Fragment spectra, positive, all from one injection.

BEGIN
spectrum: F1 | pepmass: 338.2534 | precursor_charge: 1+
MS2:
> 229.1794	100 [C13H25O3+]
> 303.2162	57 [C16H31O5+ (loss of H2O + NH3)]
> 155.1429	42 [C10H19O+]
> 95.0858	32 [C7H11+]
> 81.0704	27 [C6H9+]
> 171.1378	23 [C10H19O2+]
> 230.1828	18
> 75.0446	18 [C3H7O2+]
> 131.0702	17 [C6H11O3+]
> 85.1016	14 [C6H13+]
> 304.2189	14
> 107.0857	11 [C8H11+]
> 93.0703	10 [C7H9+]
> 109.1013	8 [C8H13+]
> 125.0961	8 [C8H13O+]
> 293.2159	8
> 123.0806	8 [C8H11O+]
> 99.0806	8 [C6H11O+]
END
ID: [M+NH4]+ of C16H32O6; best candidate, uncertain: [3-(2,3-dihydroxypropoxy)-2-hydroxypropyl] decanoate, CCCCCCCCCC(=O)OCC(O)COCC(O)CO. Likely class: Glycerolipids. RT 4.5 min.
Possible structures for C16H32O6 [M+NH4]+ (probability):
[3-(2,3-dihydroxypropoxy)-2-hydroxypropyl] decanoate, CCCCCCCCCC(=O)OCC(O)COCC(O)CO (0.51)
[2-(2,3-dihydroxypropoxy)-3-hydroxypropyl] decanoate, CCCCCCCCCC(=O)OCC(CO)OCC(O)CO (0.04)
other (0.45)

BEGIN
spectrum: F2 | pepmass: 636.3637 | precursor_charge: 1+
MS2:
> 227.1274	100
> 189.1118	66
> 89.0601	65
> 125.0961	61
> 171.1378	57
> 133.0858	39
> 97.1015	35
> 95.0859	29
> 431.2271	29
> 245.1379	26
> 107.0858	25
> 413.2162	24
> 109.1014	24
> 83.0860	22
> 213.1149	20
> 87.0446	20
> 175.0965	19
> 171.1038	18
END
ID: Low-mass fragments fit 171.1378 C10H19O2+, 133.0858 C6H13O3+, 125.0961 C8H13O+, 109.1014 C8H13+, 107.0858 C8H11+, 97.1015 C7H13+, 95.0859 C7H11+, 89.0601 C4H9O2+, 87.0446 C4H7O2+, 83.0860 C6H11+. Often a marker: 133.0858 (polyethylene glycol unit), 89.0601 (polyethylene glycol unit); isomers are possible. No formula scored well. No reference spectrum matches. RT 4.6 min.

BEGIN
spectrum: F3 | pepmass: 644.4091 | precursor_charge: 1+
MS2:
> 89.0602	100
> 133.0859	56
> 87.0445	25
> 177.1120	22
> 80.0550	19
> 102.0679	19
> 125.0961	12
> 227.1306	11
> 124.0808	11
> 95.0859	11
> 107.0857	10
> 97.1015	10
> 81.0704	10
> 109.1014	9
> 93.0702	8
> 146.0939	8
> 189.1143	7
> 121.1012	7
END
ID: Low-mass fragments fit 133.0859 C6H13O3+, 125.0961 C8H13O+, 121.1012 C9H13+, 109.1014 C8H13+, 107.0857 C8H11+, 97.1015 C7H13+, 95.0859 C7H11+, 93.0702 C7H9+, 89.0602 C4H9O2+, 87.0445 C4H7O2+, 81.0704 C6H9+. Often a marker: 133.0859 (polyethylene glycol unit), 89.0602 (polyethylene glycol unit); isomers are possible. No formula scored well. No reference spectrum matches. RT 5.0 min.

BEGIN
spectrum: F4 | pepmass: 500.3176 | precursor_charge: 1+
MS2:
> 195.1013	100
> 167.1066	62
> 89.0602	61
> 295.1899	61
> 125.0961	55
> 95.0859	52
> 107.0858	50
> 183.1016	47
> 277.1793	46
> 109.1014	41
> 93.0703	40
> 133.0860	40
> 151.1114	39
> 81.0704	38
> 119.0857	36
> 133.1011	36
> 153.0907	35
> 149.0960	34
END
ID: Low-mass fragments fit 151.1114 C10H15O+, 149.0960 C10H13O+, 133.1011 C10H13+, 133.0860 C6H13O3+, 125.0961 C8H13O+, 119.0857 C9H11+, 109.1014 C8H13+, 107.0858 C8H11+, 95.0859 C7H11+, 93.0703 C7H9+, 89.0602 C4H9O2+, 81.0704 C6H9+. Often a marker: 133.0860 (polyethylene glycol unit), 89.0602 (polyethylene glycol unit); isomers are possible. No formula scored well. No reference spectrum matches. RT 4.9 min.

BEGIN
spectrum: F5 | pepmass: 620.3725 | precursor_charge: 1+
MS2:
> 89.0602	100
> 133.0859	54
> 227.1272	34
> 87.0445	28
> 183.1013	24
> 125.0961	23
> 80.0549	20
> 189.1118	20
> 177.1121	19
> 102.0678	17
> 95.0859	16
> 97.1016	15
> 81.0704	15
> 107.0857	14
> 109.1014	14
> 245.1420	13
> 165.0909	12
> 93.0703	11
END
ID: Low-mass fragments fit 133.0859 C6H13O3+, 125.0961 C8H13O+, 109.1014 C8H13+, 107.0857 C8H11+, 97.1016 C7H13+, 95.0859 C7H11+, 93.0703 C7H9+, 89.0602 C4H9O2+, 87.0445 C4H7O2+, 81.0704 C6H9+. Often a marker: 133.0859 (polyethylene glycol unit), 89.0602 (polyethylene glycol unit); isomers are possible. No formula scored well. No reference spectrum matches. RT 4.9 min.

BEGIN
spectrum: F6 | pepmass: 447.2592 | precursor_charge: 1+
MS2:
> 133.0647	100 [C9H9O+]
> 297.1327	28
> 125.0961	17 [C8H13O+]
> 227.1274	15 [C12H19O4+]
> 245.1378	15 [C12H21O5+]
> 189.1119	13 [C9H17O4+]
> 97.1015	10 [C7H13+]
> 107.0857	7 [C8H11+]
> 429.2482	7 [C22H37O8+ (loss of H2O)]
> 279.1220	7
> 259.1535	7 [C13H23O5+]
> 134.0680	7
> 83.0860	6 [C6H11+]
> 151.0752	5 [C9H11O2+]
> 171.1375	5 [C10H19O2+]
> 203.1272	5 [C10H19O4+]
> 111.0806	4 [C7H11O+]
> 81.0340	4 [C5H5O+]
END
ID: Best ion formula, uncertain: C22H39O9+. Another ion of the same compound would help confirm this. RT 4.6 min.

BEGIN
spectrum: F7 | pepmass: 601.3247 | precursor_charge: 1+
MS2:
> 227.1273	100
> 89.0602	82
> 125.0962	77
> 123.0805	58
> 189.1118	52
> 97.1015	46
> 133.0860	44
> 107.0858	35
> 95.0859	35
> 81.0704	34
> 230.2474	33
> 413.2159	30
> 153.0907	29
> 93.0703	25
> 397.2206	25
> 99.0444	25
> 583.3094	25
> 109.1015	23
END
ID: Low-mass fragments fit 133.0860 C6H13O3+, 125.0962 C8H13O+, 123.0805 C8H11O+, 109.1015 C8H13+, 107.0858 C8H11+, 99.0444 C5H7O2+, 97.1015 C7H13+, 95.0859 C7H11+, 93.0703 C7H9+, 89.0602 C4H9O2+, 81.0704 C6H9+. Often a marker: 133.0860 (polyethylene glycol unit), 89.0602 (polyethylene glycol unit); isomers are possible. No formula scored well. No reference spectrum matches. RT 4.8 min.

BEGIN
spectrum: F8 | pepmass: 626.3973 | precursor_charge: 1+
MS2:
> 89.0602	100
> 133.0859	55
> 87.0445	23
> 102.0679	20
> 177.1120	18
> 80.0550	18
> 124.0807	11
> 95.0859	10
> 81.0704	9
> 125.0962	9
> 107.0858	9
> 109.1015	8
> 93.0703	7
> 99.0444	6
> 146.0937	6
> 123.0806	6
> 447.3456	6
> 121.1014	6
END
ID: Low-mass fragments fit 133.0859 C6H13O3+, 125.0962 C8H13O+, 123.0806 C8H11O+, 121.1014 C9H13+, 109.1015 C8H13+, 107.0858 C8H11+, 99.0444 C5H7O2+, 95.0859 C7H11+, 93.0703 C7H9+, 89.0602 C4H9O2+, 87.0445 C4H7O2+, 81.0704 C6H9+. Often a marker: 133.0859 (polyethylene glycol unit), 89.0602 (polyethylene glycol unit); isomers are possible. No formula scored well. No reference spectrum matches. RT 5.0 min.

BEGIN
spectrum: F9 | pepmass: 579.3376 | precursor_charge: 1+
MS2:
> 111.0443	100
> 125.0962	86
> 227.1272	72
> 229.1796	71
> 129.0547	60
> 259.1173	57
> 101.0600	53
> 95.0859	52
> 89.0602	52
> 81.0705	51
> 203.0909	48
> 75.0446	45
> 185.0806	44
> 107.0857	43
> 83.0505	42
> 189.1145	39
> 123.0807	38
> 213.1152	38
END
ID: Candidate ion formulas, none certain: C28H51O12+ 0.65. The first would be C28H50O12 as [M+H]+. If C28H51O12+: fragment formulas: 259.1173 C12H19O6+, 229.1796 C13H25O3+, 227.1272 C12H19O4+, 203.0909 C9H15O5+, 185.0806 C9H13O4+, 129.0547 C6H9O3+, 125.0962 C8H13O+, 123.0807 C8H11O+, 111.0443 C6H7O2+, 107.0857 C8H11+, 101.0600 C5H9O2+, 95.0859 C7H11+, 89.0602 C4H9O2+, 81.0705 C6H9+, 75.0446 C3H7O2+. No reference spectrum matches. RT 4.4 min.

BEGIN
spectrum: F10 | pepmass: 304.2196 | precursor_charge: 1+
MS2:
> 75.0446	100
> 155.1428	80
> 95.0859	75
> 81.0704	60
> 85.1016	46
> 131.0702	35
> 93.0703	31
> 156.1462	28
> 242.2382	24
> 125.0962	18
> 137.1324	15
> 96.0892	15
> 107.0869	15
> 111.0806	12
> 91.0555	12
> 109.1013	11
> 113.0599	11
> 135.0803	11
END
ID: Low-mass fragments fit 95.0859 C7H11+, 93.0703 C7H9+, 85.1016 C6H13+, 81.0704 C6H9+, 75.0446 C3H7O2+. No formula scored well. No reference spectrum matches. RT 4.5 min.

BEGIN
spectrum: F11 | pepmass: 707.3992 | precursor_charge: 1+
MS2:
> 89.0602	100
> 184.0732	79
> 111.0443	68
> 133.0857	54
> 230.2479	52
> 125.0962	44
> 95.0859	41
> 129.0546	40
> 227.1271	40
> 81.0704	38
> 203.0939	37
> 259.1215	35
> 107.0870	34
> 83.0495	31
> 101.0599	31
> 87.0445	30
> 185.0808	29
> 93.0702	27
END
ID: Low-mass fragments fit 133.0857 C6H13O3+, 129.0546 C6H9O3+, 125.0962 C8H13O+, 111.0443 C6H7O2+, 101.0599 C5H9O2+, 95.0859 C7H11+, 93.0702 C7H9+, 89.0602 C4H9O2+, 87.0445 C4H7O2+, 83.0495 C5H7O+, 81.0704 C6H9+. Often a marker: 133.0857 (polyethylene glycol unit), 89.0602 (polyethylene glycol unit); isomers are possible. No formula scored well. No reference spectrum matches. RT 4.8 min.

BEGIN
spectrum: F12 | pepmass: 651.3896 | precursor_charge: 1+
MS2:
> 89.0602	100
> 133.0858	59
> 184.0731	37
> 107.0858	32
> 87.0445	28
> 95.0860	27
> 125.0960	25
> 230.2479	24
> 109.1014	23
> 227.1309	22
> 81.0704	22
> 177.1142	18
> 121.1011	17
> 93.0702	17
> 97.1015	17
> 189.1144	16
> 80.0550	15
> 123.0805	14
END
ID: Low-mass fragments fit 133.0858 C6H13O3+, 125.0960 C8H13O+, 123.0805 C8H11O+, 121.1011 C9H13+, 109.1014 C8H13+, 107.0858 C8H11+, 97.1015 C7H13+, 95.0860 C7H11+, 93.0702 C7H9+, 89.0602 C4H9O2+, 87.0445 C4H7O2+, 81.0704 C6H9+. Often a marker: 133.0858 (polyethylene glycol unit), 89.0602 (polyethylene glycol unit); isomers are possible. No formula scored well. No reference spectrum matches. RT 4.8 min.

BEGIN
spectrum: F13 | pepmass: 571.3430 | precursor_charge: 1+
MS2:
> 227.1273	100 [C12H19O4+]
> 125.0961	85 [C8H13O+]
> 245.1376	61 [C12H21O5+]
> 189.1118	61 [C9H17O4+]
> 97.1015	51 [C7H13+]
> 89.0601	44 [C4H9O2+]
> 107.0858	43 [C8H11+]
> 109.1015	42 [C8H13+]
> 230.2473	36 [C14H32NO+]
> 81.0704	31 [C6H9+]
> 95.0859	29 [C7H11+]
> 93.0702	28 [C7H9+]
> 399.2379	28 [C21H35O7+]
> 293.2107	24 [C18H29O3+]
> 83.0868	23
> 121.1013	23 [C9H13+]
> 133.0860	22 [C6H13O3+]
> 123.0804	21 [C8H11O+]
END
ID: Best ion formula, uncertain: C26H47N6O8+. This spectrum alone may not be enough to confirm it. RT 4.8 min.
Possible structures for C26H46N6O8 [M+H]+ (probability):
CC(C)C(N)C(=O)NC(C(=O)NC(CCC(=O)O)C(=O)N1CCCC1C(=O)NC(CCCCN)C(=O)O)C(C)C (in silico) (0.10)
other (0.90)

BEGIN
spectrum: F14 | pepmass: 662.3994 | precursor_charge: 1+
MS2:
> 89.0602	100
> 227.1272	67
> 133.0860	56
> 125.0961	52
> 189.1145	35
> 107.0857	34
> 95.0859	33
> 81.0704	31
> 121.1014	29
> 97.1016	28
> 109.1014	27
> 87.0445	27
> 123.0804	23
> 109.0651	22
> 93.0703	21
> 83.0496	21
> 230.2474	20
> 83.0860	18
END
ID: Low-mass fragments fit 133.0860 C6H13O3+, 125.0961 C8H13O+, 123.0804 C8H11O+, 121.1014 C9H13+, 109.1014 C8H13+, 109.0651 C7H9O+, 107.0857 C8H11+, 97.1016 C7H13+, 95.0859 C7H11+, 93.0703 C7H9+, 89.0602 C4H9O2+, 87.0445 C4H7O2+, 83.0860 C6H11+, 83.0496 C5H7O+, 81.0704 C6H9+. Often a marker: 133.0860 (polyethylene glycol unit), 89.0602 (polyethylene glycol unit); isomers are possible. No formula scored well. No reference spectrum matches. RT 4.8 min.

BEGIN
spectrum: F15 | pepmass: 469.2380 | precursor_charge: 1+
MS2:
> 469.2396	100 [C22H38NaO9+ precursor]
> 171.1377	34 [C10H19O2+]
> 225.1132	17 [C12H17O4+]
> 125.0961	13 [C8H13O+]
> 107.0858	9 [C8H11+]
> 281.1408	9
> 95.0869	8
> 109.1027	8
> 93.0703	7 [C7H9+]
> 267.1197	7 [C12H20NaO5+]
> 97.1015	7 [C7H13+]
> 99.0444	7 [C5H7O2+]
> 89.0602	6 [C4H9O2+]
> 133.1028	6
> 81.0712	6
> 189.1144	6
> 211.0971	6 [C11H15O4+]
> 121.1028	5
END
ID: Best ion formula, uncertain: C22H38NaO9+. RT 4.6 min.

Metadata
Organism: Homo sapiens
Acquired on: Q Exactive
Preparation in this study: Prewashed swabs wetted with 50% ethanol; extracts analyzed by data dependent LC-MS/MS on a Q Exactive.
Extract: 50% ethanol swab
Material: skin and surface swab
Dataset: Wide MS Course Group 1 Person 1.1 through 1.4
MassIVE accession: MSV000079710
